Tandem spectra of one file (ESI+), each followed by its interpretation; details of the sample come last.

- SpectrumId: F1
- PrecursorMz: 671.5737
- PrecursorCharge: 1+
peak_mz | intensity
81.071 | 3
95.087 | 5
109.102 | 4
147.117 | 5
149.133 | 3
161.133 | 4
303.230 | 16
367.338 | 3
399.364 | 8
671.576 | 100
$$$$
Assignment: Fragment formulas: 303.230 C18H32NaO2+, 161.133 C12H17+, 147.117 C11H15+, 109.102 C8H13+, 95.087 C7H11+, 81.071 C6H9+. C45H76NaO2+; most likely C45H76O2 as [M+Na]+. No structure assigned. Elutes at 1023 s.

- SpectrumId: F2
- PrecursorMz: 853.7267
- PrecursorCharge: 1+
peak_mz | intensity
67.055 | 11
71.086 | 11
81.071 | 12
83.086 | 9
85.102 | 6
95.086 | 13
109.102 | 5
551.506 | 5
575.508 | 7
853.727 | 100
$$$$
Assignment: Main product ions: 95.086 C7H11+, 81.071 C6H9+, 71.086 C5H11+, 67.055 C5H7+. C53H98NaO6+; most likely C53H98O6 as [M+Na]+. No structure assigned. Elutes at 994 s.

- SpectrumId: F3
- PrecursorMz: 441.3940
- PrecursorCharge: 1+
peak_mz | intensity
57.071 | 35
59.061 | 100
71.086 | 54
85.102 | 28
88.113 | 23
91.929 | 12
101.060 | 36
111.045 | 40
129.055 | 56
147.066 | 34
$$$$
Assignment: Peaks explained: 147.066 C6H11O4+, 129.055 C6H9O3+, 111.045 C6H7O2+, 101.060 C5H9O2+, 71.086 C5H11+, 57.071 C4H9+. C27H53O4+; most likely C27H52O4 as [M+H]+. No structure assigned. Class: Fatty Acyls. Elutes at 1047 s.
Structure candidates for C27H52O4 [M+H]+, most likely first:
  CCCCCCCCCCCCCOC(=O)CCCCC(=O)OCCCCCCCC (in silico), p=14%
  something else, p=86%

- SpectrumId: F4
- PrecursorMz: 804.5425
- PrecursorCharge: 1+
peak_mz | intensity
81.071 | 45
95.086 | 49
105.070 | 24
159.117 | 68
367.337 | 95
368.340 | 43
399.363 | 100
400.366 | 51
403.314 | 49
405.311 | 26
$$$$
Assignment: Small ions: 105.070 C8H9+, 95.086 C7H11+, 81.071 C6H9+. No formula scored well. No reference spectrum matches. Elutes at 980 s.

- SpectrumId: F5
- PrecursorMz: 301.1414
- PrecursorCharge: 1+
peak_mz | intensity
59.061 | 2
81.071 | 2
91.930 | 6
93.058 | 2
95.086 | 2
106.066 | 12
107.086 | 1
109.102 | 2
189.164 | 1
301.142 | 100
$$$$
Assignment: Ion formula probably C16H22NaO4+. A better scan would help confirm this. Elutes at 1025 s.

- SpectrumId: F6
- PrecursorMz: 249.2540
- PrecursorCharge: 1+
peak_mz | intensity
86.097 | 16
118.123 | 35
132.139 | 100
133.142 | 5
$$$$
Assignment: Small ions: 132.139 C7H18NO+, 118.123 C6H16NO+. No formula scored well. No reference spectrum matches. Elutes at 1032 s.

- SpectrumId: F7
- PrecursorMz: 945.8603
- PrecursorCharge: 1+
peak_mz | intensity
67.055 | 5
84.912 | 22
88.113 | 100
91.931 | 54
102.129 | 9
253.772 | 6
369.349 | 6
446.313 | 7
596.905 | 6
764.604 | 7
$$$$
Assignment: Ion formula probably C59H113N2O6+. Another ion of the same compound would help confirm this. Elutes at 1023 s.

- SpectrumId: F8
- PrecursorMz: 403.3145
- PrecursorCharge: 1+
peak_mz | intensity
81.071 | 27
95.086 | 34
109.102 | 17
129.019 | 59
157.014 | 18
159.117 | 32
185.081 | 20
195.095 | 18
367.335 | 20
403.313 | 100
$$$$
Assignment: Small ions: 109.102 C8H13+, 95.086 C7H11+, 81.071 C6H9+. No formula scored well. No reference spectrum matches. Elutes at 1019 s.

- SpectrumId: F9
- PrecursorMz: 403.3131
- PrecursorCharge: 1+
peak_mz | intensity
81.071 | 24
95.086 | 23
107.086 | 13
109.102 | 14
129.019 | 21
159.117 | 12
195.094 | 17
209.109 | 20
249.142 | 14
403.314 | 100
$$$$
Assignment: Small ions: 109.102 C8H13+, 107.086 C8H11+, 95.086 C7H11+, 81.071 C6H9+. No formula scored well. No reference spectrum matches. Elutes at 1000 s.

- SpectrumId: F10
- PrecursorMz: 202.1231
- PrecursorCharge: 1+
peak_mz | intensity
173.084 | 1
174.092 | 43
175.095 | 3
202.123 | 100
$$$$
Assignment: Mass differences fit C2H4 to 174.092. [M+H]+ of C13H15NO; best candidate, uncertain: 6-ethoxy-2,4-dimethylquinoline, CCOc1ccc2nc(C)cc(C)c2c1. Elutes at 983 s.
Structure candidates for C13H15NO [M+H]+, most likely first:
  6-ethoxy-2,4-dimethylquinoline, CCOc1ccc2nc(C)cc(C)c2c1, p=67%
  something else, p=33%

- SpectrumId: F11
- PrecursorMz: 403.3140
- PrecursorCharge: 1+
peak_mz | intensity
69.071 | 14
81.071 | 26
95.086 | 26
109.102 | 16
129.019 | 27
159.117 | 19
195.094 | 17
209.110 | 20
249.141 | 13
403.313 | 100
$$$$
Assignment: Small ions: 109.102 C8H13+, 95.086 C7H11+, 81.071 C6H9+, 69.071 C5H9+. No formula scored well. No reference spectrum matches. Elutes at 1043 s.

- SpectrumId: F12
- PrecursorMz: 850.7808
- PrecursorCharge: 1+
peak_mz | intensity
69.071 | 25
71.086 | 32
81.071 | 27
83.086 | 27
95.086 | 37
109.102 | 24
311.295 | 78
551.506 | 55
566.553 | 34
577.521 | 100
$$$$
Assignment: Assigned ions: 577.521 C37H69O4+, 311.295 C20H39O2+. Ion formula probably C53H104NO6+. Class: Glycerolipids. Elutes at 1018 s.

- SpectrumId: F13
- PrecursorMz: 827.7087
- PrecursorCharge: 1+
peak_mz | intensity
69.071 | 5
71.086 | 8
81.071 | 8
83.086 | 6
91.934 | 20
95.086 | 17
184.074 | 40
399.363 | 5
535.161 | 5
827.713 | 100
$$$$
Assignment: Small ions: 95.086 C7H11+, 83.086 C6H11+, 81.071 C6H9+, 71.086 C5H11+, 69.071 C5H9+. No formula scored well. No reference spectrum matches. Elutes at 995 s.

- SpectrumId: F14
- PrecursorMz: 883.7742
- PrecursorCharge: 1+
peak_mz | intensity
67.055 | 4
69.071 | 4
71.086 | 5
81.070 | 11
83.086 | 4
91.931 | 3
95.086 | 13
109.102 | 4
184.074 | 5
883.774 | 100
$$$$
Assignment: Small ions: 109.102 C8H13+, 95.086 C7H11+, 83.086 C6H11+, 81.070 C6H9+, 71.086 C5H11+. No formula scored well. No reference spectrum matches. Elutes at 1032 s.

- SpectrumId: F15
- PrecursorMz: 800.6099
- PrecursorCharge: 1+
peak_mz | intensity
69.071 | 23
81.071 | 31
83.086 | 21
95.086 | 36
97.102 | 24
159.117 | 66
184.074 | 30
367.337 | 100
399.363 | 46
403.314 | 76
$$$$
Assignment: Small ions: 97.102 C7H13+, 95.086 C7H11+, 83.086 C6H11+, 81.071 C6H9+, 69.071 C5H9+. No formula scored well. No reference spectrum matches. Elutes at 984 s.

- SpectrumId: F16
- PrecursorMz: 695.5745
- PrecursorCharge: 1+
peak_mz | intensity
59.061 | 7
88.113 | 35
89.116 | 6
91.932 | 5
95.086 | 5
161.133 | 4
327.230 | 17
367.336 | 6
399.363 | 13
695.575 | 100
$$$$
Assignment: Main product ions: 327.230 C20H32NaO2+, 161.133 C12H17+, 95.086 C7H11+. Ion formula probably C47H76NaO2+. Elutes at 1001 s.

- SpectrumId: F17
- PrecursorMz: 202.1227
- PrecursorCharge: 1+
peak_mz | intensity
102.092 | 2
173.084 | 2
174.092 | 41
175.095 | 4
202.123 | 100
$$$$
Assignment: Mass differences fit C2H4 to 174.092. Assigned ions: 174.092 C11H12NO+, 102.092 C5H12NO+. [M+H]+ of C13H15NO; best candidate, uncertain: 6-ethoxy-2,4-dimethylquinoline, CCOc1ccc2nc(C)cc(C)c2c1. Elutes at 992 s.
Structure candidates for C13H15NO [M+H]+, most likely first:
  6-ethoxy-2,4-dimethylquinoline, CCOc1ccc2nc(C)cc(C)c2c1, p=66%
  something else, p=34%

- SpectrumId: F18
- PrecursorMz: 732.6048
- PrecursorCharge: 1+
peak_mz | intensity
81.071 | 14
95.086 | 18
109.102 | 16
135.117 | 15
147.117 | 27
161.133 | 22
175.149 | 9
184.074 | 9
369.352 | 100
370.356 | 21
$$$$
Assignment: Small ions: 109.102 C8H13+, 95.086 C7H11+, 81.071 C6H9+. No formula scored well. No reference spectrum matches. Elutes at 977 s.

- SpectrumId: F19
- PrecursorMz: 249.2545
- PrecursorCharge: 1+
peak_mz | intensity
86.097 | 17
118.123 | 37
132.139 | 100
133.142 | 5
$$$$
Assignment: Small ions: 132.139 C7H18NO+, 118.123 C6H16NO+. No formula scored well. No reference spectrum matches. Elutes at 1055 s.

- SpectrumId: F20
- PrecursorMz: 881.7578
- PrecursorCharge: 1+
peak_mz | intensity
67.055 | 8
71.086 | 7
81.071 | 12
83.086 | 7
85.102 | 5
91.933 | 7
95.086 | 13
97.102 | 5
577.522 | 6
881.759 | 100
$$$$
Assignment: Fragments: 95.086 C7H11+, 83.086 C6H11+, 81.071 C6H9+, 67.055 C5H7+. C55H102NaO6+; most likely C55H102O6 as [M+Na]+. No structure assigned. Elutes at 1014 s.

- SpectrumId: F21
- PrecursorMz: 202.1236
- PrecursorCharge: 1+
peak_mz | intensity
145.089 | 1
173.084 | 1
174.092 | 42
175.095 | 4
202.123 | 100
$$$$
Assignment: [M+H]+ of C13H15NO; best candidate, uncertain: 6-ethoxy-2,4-dimethylquinoline, CCOc1ccc2nc(C)cc(C)c2c1. Elutes at 1054 s.
Structure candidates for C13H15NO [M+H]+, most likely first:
  6-ethoxy-2,4-dimethylquinoline, CCOc1ccc2nc(C)cc(C)c2c1, p=67%
  something else, p=33%

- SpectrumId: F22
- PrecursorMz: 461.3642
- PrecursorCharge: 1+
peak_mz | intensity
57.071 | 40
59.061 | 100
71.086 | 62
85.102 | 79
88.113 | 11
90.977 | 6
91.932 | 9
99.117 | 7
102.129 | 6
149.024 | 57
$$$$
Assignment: Peaks explained: 149.024 C8H5O3+, 85.102 C6H13+, 71.086 C5H11+. Ion formula C29H49O4+; adduct and structure open. Class: Benzene and substituted derivatives. Elutes at 1052 s.

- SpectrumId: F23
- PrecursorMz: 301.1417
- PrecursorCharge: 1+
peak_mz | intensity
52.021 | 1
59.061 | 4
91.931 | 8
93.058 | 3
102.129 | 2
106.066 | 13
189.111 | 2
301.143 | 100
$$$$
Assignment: Small ions: 106.066 C7H8N+, 102.129 C6H16N+, 59.061 C2H7N2+. No formula scored well. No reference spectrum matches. Elutes at 979 s.

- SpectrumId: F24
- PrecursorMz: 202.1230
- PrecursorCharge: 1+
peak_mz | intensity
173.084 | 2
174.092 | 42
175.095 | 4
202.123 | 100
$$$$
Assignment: Mass differences fit C2H4 to 174.092. [M+H]+ of C13H15NO; best candidate, uncertain: 6-ethoxy-2,4-dimethylquinoline, CCOc1ccc2nc(C)cc(C)c2c1. Elutes at 1001 s.
Structure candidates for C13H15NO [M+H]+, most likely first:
  6-ethoxy-2,4-dimethylquinoline, CCOc1ccc2nc(C)cc(C)c2c1, p=66%
  something else, p=34%

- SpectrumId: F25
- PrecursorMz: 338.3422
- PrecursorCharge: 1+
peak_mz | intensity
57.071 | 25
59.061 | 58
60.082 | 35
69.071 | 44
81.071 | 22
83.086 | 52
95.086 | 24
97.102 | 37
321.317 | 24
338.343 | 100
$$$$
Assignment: Mass differences fit NH3 to 321.317. C22H44NO+; most likely C22H43NO as [M+H]+. No structure assigned. Elutes at 1028 s.

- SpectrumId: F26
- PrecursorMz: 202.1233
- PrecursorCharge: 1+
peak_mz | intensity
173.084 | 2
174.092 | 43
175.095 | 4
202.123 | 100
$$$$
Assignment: Mass differences fit C2H4 to 174.092. [M+H]+ of C13H15NO; best candidate, uncertain: 6-ethoxy-2,4-dimethylquinoline, CCOc1ccc2nc(C)cc(C)c2c1. Elutes at 1045 s.
Structure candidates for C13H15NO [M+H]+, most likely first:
  6-ethoxy-2,4-dimethylquinoline, CCOc1ccc2nc(C)cc(C)c2c1, p=66%
  something else, p=34%

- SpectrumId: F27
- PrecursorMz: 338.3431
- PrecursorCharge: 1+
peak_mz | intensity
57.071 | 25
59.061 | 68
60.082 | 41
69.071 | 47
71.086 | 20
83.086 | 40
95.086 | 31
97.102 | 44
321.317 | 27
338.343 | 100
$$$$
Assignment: Mass differences fit NH3 to 321.317. Main product ions: 321.317 C22H41O+, 97.102 C7H13+, 95.086 C7H11+, 83.086 C6H11+, 69.071 C5H9+, 60.082 C3H10N+. C22H44NO+; most likely C22H43NO as [M+H]+. No structure assigned. Elutes at 1048 s.

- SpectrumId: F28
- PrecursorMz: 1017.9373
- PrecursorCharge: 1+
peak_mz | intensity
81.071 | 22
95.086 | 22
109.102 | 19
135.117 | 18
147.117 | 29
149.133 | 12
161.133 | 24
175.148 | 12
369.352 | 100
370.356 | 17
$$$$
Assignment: Small ions: 109.102 C8H13+, 95.086 C7H11+, 81.071 C6H9+. No formula scored well. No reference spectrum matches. Elutes at 1015 s.

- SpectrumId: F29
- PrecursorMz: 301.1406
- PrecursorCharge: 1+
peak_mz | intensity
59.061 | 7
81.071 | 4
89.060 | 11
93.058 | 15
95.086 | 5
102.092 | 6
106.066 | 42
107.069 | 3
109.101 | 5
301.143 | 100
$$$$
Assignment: Ion formula probably C16H22NaO4+. A better scan would help confirm this. Elutes at 1010 s.

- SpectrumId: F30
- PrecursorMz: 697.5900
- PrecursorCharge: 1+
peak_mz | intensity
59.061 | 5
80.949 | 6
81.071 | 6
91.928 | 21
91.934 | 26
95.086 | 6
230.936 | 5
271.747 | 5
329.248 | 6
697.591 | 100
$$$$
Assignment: Ion formula probably C47H78NaO2+. A better scan would help confirm this. Elutes at 1030 s.

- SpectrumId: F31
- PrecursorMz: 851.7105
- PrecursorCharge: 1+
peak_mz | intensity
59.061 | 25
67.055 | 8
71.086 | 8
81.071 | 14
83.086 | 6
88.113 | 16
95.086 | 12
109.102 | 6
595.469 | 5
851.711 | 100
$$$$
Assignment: Peaks explained: 109.102 C8H13+, 95.086 C7H11+, 83.086 C6H11+, 81.071 C6H9+, 71.086 C5H11+, 67.055 C5H7+. Ion formula probably C53H96NaO6+. Elutes at 976 s.

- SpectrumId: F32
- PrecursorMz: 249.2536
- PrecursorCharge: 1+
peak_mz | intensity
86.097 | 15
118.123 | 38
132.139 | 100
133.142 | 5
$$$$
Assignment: Small ions: 132.139 C7H18NO+, 118.123 C6H16NO+. No formula scored well. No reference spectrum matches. Elutes at 1013 s.

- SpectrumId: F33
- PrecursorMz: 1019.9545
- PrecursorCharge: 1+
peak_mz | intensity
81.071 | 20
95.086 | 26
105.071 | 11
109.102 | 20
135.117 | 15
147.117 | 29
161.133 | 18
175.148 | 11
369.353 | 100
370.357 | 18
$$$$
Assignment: [M+H]+ of C72H122O2; a weak lead is CC(C)CCCC(C)C1CCC2C3CC=C4CC(CCCCCCCCC=CCCCCCCCC(=O)OC5CCC6(C)C(=CCC7C6CCC6(C)C(C(C)CCCC(C)C)CCC76)C5)CCC4(C)C3CCC12C or something close to it. A better scan would help confirm this. Elutes at 1045 s.
Structure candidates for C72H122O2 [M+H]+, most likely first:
  CC(C)CCCC(C)C1CCC2C3CC=C4CC(CCCCCCCCC=CCCCCCCCC(=O)OC5CCC6(C)C(=CCC7C6CCC6(C)C(C(C)CCCC(C)C)CCC76)C5)CCC4(C)C3CCC12C, p=62%
  something else, p=38%

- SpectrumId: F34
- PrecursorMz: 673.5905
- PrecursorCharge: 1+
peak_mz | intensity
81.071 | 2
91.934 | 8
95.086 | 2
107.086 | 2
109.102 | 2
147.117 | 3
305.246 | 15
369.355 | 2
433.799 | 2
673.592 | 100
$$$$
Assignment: Assigned ions: 305.246 C18H34NaO2+, 147.117 C11H15+, 81.071 C6H9+. C45H78NaO2+; most likely C45H78O2 as [M+Na]+. No structure assigned. Elutes at 1042 s.

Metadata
Organism or sample type: Homo sapiens
Instrument: Q-Exactive
Preparation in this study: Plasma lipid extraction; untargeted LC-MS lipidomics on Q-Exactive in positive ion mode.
Run details: material: plasma; clinical group: early-stage lung cancer; method: positive mode LC-MS, Q-Exactive
Study: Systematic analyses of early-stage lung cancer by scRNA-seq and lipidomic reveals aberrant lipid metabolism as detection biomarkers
